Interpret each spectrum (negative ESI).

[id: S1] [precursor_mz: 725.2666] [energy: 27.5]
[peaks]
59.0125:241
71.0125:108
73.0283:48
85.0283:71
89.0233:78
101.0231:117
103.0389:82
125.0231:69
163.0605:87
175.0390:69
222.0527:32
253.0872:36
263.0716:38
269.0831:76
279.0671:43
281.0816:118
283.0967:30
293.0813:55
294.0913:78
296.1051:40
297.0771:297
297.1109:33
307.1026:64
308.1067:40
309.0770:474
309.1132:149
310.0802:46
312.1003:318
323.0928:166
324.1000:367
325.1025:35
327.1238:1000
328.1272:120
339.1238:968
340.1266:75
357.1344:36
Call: Candidate ion formulas, none certain: C35H41N4O13- (100% of fragment height).

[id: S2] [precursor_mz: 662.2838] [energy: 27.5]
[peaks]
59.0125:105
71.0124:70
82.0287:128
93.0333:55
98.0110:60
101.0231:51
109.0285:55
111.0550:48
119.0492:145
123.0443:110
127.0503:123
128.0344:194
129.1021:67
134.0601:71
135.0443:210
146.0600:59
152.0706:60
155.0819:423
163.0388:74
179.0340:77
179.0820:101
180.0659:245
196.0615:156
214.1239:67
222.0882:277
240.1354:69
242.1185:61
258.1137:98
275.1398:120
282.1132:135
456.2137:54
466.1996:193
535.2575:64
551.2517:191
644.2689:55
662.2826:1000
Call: Not annotated.

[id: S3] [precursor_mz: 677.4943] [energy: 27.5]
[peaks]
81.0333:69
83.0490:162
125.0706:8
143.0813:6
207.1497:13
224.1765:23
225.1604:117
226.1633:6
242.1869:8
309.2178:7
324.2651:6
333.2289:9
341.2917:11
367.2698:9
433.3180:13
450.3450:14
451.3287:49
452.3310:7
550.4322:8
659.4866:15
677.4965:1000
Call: Ion formula probably C36H65N6O6-. Confidence 0.81.
Peak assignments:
677.4965 precursor
659.4866 C36H63N6O5-
451.3287 C24H43N4O4-
450.3450 C24H44N5O3-
433.3180 C24H41N4O3-
341.2917 C18H37N4O2-
333.2289 C17H33O6-
242.1869 C12H24N3O2-
225.1604 C12H21N2O2-
224.1765 C12H22N3O-
207.1497 C12H19N2O-
81.0333 C3H3N3-•

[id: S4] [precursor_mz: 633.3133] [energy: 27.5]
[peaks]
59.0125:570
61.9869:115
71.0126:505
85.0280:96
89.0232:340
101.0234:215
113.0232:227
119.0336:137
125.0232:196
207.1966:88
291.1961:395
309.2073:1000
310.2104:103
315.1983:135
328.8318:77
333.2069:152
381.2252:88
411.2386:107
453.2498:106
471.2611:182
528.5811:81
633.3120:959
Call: Composition C30H49O14-; not identified further.

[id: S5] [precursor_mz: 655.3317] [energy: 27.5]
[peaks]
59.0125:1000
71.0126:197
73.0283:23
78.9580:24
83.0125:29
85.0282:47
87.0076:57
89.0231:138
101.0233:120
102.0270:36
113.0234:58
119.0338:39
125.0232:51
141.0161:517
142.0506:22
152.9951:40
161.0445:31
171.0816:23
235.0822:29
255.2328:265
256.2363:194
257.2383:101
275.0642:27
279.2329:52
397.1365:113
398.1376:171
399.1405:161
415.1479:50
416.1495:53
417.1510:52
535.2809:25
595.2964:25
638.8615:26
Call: Ion formula probably C33H51O13-. The call may need more than this one scan.

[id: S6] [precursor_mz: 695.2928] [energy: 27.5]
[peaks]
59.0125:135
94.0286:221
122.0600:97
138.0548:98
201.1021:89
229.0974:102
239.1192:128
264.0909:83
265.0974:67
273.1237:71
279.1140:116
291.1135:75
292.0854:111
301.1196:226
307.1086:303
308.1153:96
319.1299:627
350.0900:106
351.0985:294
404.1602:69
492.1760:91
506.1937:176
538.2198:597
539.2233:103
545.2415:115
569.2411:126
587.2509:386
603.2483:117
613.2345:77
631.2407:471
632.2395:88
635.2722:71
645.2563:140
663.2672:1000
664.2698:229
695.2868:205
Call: Mass differences fit CH4O to 663.2672. Candidate ion formulas, none certain: C35H43N4O11- (92% of fragment height).

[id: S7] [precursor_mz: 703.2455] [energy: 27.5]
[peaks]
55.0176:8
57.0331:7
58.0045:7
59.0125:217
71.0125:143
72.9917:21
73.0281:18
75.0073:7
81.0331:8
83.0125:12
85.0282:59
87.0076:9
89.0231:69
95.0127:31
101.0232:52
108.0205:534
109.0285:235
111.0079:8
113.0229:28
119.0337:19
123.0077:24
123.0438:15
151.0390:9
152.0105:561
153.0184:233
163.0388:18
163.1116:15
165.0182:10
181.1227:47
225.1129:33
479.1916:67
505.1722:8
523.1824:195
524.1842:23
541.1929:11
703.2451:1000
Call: Mass differences fit C6H12O6 to 523.1824. Fragments with one fitting formula: 108.0205 C4H2N3O-.

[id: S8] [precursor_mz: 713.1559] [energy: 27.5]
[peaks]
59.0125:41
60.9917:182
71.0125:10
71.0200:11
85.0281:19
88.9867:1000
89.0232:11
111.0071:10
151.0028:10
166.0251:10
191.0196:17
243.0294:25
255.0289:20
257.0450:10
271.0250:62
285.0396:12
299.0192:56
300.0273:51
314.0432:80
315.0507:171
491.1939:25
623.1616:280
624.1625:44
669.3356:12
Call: Ion formula probably C30H33O20-.

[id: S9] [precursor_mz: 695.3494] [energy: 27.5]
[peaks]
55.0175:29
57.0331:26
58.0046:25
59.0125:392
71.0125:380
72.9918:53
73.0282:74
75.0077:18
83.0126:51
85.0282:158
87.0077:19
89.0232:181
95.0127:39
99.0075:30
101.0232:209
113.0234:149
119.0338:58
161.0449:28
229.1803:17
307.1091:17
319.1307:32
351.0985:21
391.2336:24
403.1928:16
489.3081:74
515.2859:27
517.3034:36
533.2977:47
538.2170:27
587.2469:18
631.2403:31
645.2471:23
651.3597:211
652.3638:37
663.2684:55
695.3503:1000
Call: Mass differences fit CO2 to 651.3597, C6H10O5 to 533.2977.

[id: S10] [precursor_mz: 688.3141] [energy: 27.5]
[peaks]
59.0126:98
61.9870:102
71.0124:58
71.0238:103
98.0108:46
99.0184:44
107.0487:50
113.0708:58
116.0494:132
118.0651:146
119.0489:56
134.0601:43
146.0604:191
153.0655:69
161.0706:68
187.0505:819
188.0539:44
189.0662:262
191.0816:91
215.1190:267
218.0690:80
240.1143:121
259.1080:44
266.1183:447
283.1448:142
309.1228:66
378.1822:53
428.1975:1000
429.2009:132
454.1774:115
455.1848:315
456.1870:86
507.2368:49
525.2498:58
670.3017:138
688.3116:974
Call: Unassigned.

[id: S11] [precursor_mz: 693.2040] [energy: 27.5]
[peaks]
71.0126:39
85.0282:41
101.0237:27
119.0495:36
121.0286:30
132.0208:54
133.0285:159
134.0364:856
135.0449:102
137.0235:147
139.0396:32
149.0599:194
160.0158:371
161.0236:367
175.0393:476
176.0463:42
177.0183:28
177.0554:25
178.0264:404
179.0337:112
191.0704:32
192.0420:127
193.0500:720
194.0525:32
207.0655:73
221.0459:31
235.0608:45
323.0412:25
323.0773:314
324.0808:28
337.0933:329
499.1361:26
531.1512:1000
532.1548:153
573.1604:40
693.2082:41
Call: Mass differences fit C6H10O5 to 531.1512. Candidate ion formulas, none certain: C33H33N4O13- (96% of fragment height).

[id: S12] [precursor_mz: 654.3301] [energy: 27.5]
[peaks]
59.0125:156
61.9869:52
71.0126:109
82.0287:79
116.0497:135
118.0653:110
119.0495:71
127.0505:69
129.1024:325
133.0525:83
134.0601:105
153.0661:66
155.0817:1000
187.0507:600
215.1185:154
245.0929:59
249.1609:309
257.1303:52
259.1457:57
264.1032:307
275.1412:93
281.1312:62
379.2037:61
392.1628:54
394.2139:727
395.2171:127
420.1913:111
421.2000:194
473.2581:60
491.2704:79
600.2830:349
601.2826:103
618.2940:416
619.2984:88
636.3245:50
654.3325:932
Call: Ion formula probably C37H44N5O6-. Likely class: Carboxylic acids and derivatives. Confidence 0.73.
Peak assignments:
654.3325 precursor
601.2826 C37H37N4O4-
600.2830 C33H38N5O6-
491.2704 C33H35N2O2-
421.2000 C24H27N3O4-•
394.2139 C23H28N3O3-
392.1628 C22H22N3O4-
379.2037 C23H27N2O3-
275.1412 C15H19N2O3-
264.1032 C17H14NO2-
259.1457 C15H19N2O2-
257.1303 C15H17N2O2-
249.1609 C14H21N2O2-
245.0929 C13H13N2O3-
215.1185 C13H15N2O-
187.0507 C10H7N2O2-
155.0817 C5H9N5O-•
134.0601 C6H6N4-•
133.0525 C6H5N4-

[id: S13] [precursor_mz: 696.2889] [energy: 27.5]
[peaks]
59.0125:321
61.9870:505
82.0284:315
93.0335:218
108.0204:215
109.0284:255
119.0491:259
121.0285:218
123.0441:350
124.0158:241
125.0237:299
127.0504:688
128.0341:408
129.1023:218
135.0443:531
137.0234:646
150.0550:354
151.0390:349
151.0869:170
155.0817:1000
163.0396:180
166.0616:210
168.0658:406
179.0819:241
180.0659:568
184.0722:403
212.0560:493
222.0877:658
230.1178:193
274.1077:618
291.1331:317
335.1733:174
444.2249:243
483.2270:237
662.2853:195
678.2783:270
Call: Mass differences fit H2O to 678.2783. Fragments with one fitting formula: 108.0204 C4H2N3O-. Candidate ion formulas, none certain: C31H42F3N7O6P- (95% of fragment height); C32H42ClF3N7O5- (95% of fragment height).

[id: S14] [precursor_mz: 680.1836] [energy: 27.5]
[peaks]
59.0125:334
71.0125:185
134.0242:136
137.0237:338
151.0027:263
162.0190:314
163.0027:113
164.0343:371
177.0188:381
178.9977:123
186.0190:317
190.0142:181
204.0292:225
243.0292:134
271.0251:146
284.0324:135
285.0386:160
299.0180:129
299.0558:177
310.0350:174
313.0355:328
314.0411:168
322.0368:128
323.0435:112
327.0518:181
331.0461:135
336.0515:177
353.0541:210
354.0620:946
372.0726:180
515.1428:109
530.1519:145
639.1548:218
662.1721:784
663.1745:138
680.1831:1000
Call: No annotation.

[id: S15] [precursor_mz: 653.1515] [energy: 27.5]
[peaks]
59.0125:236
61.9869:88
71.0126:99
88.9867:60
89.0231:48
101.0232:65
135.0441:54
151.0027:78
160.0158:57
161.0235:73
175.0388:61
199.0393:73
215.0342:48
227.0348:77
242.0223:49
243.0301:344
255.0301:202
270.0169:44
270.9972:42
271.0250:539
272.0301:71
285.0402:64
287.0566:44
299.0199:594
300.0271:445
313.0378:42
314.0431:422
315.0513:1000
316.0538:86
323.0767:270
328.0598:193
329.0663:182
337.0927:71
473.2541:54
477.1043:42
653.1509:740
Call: Tentatively isorhamnetin 3-O-(6"-O-feruloyl)-glucoside, COc1cc(C=CC(=O)OCC2OC(Oc3c(-c4ccc(O)c(OC)c4)oc4cc(O)cc(O)c4c3=O)C(O)C(O)C2O)ccc1O or a related isomer (C32H30O15, [M-H]-). Likely class: Flavonoids. Confidence 0.52.
Peak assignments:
653.1509 precursor
477.1043 C22H21O12-
337.0927 C16H17O8-
329.0663 C17H13O7-
328.0598 C17H12O7-•
323.0767 C15H15O8-
315.0513 C16H11O7-
314.0431 C16H10O7-•
300.0271 C15H8O7-•
287.0566 C15H11O6-
285.0402 C15H9O6-
243.0301 C13H7O5-
227.0348 C13H7O4-

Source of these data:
Source given for the study: Opuntia dillenii
Mass spectrometer: Q Exactive
Dataset: Reference metabolome of Opuntia dillenii, several tissues, redundant spectra removed
